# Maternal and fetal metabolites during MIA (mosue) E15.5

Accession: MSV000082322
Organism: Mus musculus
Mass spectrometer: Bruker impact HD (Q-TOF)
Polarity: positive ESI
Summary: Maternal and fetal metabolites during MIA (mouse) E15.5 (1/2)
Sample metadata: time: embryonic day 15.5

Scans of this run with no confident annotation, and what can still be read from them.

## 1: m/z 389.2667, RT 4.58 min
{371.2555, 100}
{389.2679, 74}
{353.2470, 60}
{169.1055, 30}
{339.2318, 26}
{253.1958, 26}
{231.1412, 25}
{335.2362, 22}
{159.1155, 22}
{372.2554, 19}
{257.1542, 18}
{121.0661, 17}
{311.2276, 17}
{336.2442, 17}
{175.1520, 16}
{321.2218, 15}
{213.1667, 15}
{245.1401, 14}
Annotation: Ion formula C24H37O4+; adduct and structure open. This scan alone may not settle the call.

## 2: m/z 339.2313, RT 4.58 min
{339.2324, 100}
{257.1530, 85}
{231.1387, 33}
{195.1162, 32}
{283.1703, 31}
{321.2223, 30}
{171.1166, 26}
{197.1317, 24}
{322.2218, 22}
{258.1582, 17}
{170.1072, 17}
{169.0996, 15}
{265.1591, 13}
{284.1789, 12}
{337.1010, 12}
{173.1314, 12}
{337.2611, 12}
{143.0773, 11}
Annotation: Ion formula C23H31O2+; adduct and structure open.

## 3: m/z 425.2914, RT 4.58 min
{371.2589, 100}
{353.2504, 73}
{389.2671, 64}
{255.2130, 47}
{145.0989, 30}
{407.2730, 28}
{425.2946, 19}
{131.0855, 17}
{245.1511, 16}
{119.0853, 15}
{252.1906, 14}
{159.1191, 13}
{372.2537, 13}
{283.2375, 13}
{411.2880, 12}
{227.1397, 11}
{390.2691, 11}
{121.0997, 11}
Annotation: Neutral losses: 3 H2O to 371.2589. By mass alone: 131.0855 C10H11+, 119.0853 C9H11+. Formula: undetermined. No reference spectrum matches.
